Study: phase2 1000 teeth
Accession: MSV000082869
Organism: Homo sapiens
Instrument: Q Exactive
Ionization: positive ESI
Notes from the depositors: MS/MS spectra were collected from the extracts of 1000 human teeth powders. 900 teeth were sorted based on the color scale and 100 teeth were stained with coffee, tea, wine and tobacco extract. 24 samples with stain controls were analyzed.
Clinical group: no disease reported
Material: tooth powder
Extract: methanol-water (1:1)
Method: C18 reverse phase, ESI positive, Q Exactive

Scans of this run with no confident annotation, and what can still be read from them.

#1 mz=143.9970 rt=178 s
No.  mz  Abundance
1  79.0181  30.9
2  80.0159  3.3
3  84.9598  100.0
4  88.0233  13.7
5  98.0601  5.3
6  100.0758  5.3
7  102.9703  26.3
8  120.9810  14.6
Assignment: Probably not a sample metabolite as such: calcium adduct ion, CaC3H6NO3+.

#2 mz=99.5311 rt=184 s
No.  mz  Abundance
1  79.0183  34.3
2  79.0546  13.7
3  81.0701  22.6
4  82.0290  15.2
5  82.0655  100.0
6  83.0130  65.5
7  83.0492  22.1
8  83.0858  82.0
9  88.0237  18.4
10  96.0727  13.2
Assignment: No confident match or formula.

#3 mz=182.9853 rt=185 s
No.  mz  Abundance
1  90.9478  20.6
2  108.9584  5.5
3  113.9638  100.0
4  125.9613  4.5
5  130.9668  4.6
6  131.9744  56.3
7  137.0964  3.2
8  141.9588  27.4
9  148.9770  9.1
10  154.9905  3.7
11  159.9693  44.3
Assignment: Reads as inorganic or metal-containing ion.

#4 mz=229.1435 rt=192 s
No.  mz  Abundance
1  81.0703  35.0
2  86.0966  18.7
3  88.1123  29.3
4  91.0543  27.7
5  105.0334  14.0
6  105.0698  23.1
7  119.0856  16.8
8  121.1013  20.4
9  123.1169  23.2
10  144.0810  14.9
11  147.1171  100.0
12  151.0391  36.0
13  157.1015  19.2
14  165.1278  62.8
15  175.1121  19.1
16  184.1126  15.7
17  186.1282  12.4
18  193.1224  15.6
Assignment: Mass differences fit 2 H2O to 193.1224, 3 H2O to 175.1121, CH2O2 + H2O to 165.1278. Fragments with one fitting formula: 165.1278 C11H17O+, 144.0810 C10H10N+, 123.1169 C9H15+, 121.1013 C9H13+, 88.1123 C5H14N+, 86.0966 C5H12N+, 81.0703 C6H9+.

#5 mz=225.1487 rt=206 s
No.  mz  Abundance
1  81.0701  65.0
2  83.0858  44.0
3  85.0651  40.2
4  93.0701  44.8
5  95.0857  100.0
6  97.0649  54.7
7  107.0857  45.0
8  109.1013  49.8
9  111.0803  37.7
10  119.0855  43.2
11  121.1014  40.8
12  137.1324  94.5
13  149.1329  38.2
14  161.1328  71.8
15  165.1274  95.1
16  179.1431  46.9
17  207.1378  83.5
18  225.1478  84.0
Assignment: Mass differences fit H2O to 207.1378, CH2O2 to 179.1431, C2H4O2 to 165.1274, CH2O2 + H2O to 161.1328. Fragments with one fitting formula: 161.1328 C12H17+, 149.1329 C11H17+, 137.1324 C10H17+, 121.1014 C9H13+, 119.0855 C9H11+, 109.1013 C8H13+, 107.0857 C8H11+, 97.0649 C6H9O+, 95.0857 C7H11+, 93.0701 C7H9+, 85.0651 C5H9O+, 83.0858 C6H11+, 81.0701 C6H9+.

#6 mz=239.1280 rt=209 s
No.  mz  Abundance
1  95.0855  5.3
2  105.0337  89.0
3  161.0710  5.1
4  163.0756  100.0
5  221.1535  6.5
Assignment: Formula candidates: C13H19O4+, score 0.61. The first would be C13H18O4 as [M+H]+. Assuming C13H19O4+: fragments: 163.0756 C10H11O2+, 105.0337 C7H5O+, 95.0855 C7H11+.

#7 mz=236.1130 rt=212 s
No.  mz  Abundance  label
1  159.0654  100.0  C7H11O4+ (loss of C2H7NO2)
2  177.0556  3.5
Assignment: [M+NH4]+ of C9H14O6; best candidate, uncertain: triacetin, CC(=O)OCC(COC(C)=O)OC(C)=O.
Candidates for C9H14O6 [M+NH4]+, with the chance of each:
  triacetin, CC(=O)OCC(COC(C)=O)OC(C)=O 53%
  other 47%

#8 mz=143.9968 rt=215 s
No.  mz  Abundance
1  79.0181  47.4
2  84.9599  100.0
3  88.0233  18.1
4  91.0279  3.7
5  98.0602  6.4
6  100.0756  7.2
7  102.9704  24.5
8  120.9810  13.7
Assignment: Probably not a sample metabolite as such: calcium adduct ion, CaC3H6NO3+.

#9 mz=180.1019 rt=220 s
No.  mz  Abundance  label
1  97.9914  5.8
2  116.0019  4.5
3  120.0445  5.4  C7H6NO+ (loss of C3H8O)
4  134.0125  2.9
5  137.0473  24.0  C7H7NO2+•
6  138.1280  5.4
7  152.0708  79.6  C8H10NO2+ (loss of C2H4)
8  165.0786  21.4  C9H11NO2+•
9  180.1021  100.0  C10H14NO2+ precursor
Assignment: [M+H]+ of C10H13NO2; best candidate, uncertain: ethyl 4-(methylamino)benzoate, CCOC(=O)c1ccc(NC)cc1. Likely class: Benzene and substituted derivatives.
Candidates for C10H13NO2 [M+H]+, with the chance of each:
  ethyl 4-(methylamino)benzoate, CCOC(=O)c1ccc(NC)cc1 54%
  other 46%

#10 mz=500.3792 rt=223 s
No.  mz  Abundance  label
1  99.0805  4.2  C6H11O+
2  101.0961  4.0  C6H13O+
3  115.0755  18.7  C6H11O2+
4  117.0911  100.0  C6H13O2+
5  175.1331  54.1  C9H19O3+
6  233.1751  20.5  C12H25O4+
7  291.2163  4.4
8  447.3484  9.1
9  483.3521  7.4  C24H51O9+ (loss of NH3)
Assignment: [M+NH4]+ of C24H50O9, probably PPG (8), CC(O)COC(C)COC(C)COC(C)COC(C)COC(C)COC(C)COC(C)CO.
Candidates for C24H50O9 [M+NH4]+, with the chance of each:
  PPG (8), CC(O)COC(C)COC(C)COC(C)COC(C)COC(C)COC(C)COC(C)CO 77%
  OCCCOCCCOCCCOCCCOCCCOCCCOCCCOCCCO 5%
  CC(O)COC(C)COC(C)COC(C)COCC(C)OCC(C)OCC(C)OCC(C)O 4%
  other 14%

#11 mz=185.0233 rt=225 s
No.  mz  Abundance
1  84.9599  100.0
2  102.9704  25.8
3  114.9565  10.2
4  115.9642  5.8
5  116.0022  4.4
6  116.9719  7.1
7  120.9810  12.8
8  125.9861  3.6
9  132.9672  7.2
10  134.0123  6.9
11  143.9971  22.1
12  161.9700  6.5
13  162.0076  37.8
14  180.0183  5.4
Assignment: Probably not a sample metabolite as such: calcium adduct ion, CaC5H9N2O3+.

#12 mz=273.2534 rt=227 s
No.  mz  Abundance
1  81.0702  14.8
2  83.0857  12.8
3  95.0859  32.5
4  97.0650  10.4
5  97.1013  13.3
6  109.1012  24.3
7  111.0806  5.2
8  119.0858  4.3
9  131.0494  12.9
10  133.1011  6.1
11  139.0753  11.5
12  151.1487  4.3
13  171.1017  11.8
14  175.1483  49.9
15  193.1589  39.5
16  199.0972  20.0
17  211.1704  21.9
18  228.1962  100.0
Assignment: Mass differences fit C2H7N to 228.1962. Fragments with one fitting formula: 109.1012 C8H13+, 97.1013 C7H13+, 83.0857 C6H11+.

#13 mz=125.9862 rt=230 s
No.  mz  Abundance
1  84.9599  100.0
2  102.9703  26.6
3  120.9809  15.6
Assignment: Probably not a sample metabolite as such: calcium adduct ion, CaC3H4NO2+.

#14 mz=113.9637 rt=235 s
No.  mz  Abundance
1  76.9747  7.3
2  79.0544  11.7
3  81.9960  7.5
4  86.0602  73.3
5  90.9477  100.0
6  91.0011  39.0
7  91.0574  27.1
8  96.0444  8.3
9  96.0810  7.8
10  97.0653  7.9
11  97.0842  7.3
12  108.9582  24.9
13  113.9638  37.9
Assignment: No annotation.

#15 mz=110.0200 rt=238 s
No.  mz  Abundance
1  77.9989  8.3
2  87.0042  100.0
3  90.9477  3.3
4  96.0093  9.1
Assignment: Probably not a sample metabolite as such: magnesium adduct ion, MgC2H4N3O+. This scan alone may not settle the call.

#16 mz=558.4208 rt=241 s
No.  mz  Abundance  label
1  99.0805  6.3  C6H11O+
2  101.0963  5.1  C6H13O+
3  115.0754  18.0  C6H11O2+
4  117.0911  100.0  C6H13O2+
5  175.1330  45.7  C9H19O3+
6  233.1749  17.4  C12H25O4+
7  291.2164  5.3  C15H31O5+
8  447.3473  5.5
9  541.3950  3.9
Assignment: [M+NH4]+ of C27H56O10; best candidate, uncertain: PPG (9), CC(O)COC(C)COC(C)COC(C)COC(C)COC(C)COC(C)COC(C)COC(C)CO. Likely class: Organooxygen compounds.
Candidates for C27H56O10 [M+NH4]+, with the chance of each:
  PPG (9), CC(O)COC(C)COC(C)COC(C)COC(C)COC(C)COC(C)COC(C)COC(C)CO 67%
  other 33%

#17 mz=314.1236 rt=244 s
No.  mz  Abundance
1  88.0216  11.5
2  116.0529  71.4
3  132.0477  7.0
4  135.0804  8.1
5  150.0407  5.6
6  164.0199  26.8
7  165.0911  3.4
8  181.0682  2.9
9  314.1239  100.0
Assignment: Formula candidates: C15H24NO2S2+, score 0.70. The first would be C15H23NO2S2 as [M+H]+. Assuming C15H24NO2S2+: assigned ions: 181.0682 C10H13OS+, 165.0911 C10H13O2+, 164.0199 C5H10NOS2+, 150.0407 C5H12NS2+, 135.0804 C9H11O+, 132.0477 C5H10NOS+, 116.0529 C5H10NS+, 88.0216 C3H6NS+.

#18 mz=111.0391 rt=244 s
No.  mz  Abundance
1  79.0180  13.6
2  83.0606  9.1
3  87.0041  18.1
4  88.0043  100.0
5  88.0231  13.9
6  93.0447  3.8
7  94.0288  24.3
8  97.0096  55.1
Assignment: No confident match or formula.

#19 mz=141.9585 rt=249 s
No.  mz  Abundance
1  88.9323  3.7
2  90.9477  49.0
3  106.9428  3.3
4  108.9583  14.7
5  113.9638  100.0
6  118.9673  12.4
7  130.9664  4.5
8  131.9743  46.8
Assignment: Reads as inorganic or metal-containing ion.

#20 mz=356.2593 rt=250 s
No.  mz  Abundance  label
1  91.0543  24.1  C7H7+
2  116.1069  1.2  C6H14NO+
3  209.1174  10.3
4  237.1121  14.2
5  255.1224  4.9
6  264.1957  20.3  C16H26NO2+ (loss of C7H8)
7  293.1747  3.4
8  300.1954  3.9  C19H26NO2+ (loss of C4H8)
9  311.1851  8.5
10  356.2586  100.0  C23H34NO2+ precursor
Assignment: Tentative composition C23H34NO2+. This scan alone may not settle the call.

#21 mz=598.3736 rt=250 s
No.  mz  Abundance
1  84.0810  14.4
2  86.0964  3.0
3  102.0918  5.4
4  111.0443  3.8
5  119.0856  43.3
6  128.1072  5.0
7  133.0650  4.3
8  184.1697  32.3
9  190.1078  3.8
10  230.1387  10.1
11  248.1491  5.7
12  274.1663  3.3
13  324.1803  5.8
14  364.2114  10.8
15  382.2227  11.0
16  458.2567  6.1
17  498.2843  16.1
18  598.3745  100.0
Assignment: Formula candidates: C35H52NO7+, score 0.74. Assuming C35H52NO7+: fragment formulas: 498.2843 C29H40NO6+, 382.2227 C20H32NO6+, 364.2114 C20H30NO5+, 324.1803 C17H26NO5+, 274.1663 C13H24NO5+, 248.1491 C11H22NO5+, 230.1387 C11H20NO4+, 190.1078 C8H16NO4+, 184.1697 C11H22NO+, 133.0650 C9H9O+, 128.1072 C7H14NO+, 119.0856 C9H11+, 111.0443 C6H7O2+, 102.0918 C5H12NO+, 86.0964 C5H12N+, 84.0810 C5H10N+.

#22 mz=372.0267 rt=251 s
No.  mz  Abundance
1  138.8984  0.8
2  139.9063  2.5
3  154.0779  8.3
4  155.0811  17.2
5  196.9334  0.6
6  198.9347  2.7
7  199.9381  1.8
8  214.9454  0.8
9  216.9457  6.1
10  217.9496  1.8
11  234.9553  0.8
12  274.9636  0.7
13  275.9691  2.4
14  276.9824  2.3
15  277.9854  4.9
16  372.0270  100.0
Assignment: Reads as inorganic or metal-containing ion.

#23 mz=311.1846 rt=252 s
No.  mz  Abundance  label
1  153.0548  8.2  C8H9O3+
2  181.0493  4.4  C9H9O4+
3  191.1063  4.5  C12H15O2+
4  209.1173  100.0  C12H17O3+
5  237.1122  93.7  C13H17O4+ (loss of C4H10O)
6  255.1227  19.4  C13H19O5+ (loss of C4H8)
7  293.1751  10.4  C17H25O4+ (loss of H2O)
8  311.1812  7.4
Assignment: Tentative composition C17H27O5+.

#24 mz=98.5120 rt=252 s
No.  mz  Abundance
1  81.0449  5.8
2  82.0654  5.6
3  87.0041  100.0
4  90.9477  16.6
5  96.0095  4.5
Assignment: No confident match or formula.

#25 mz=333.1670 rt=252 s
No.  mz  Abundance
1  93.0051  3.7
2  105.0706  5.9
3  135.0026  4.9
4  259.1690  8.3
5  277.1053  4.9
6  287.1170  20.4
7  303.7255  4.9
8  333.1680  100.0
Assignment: Tentative composition C17H26NaO5+. This scan alone may not settle the call.
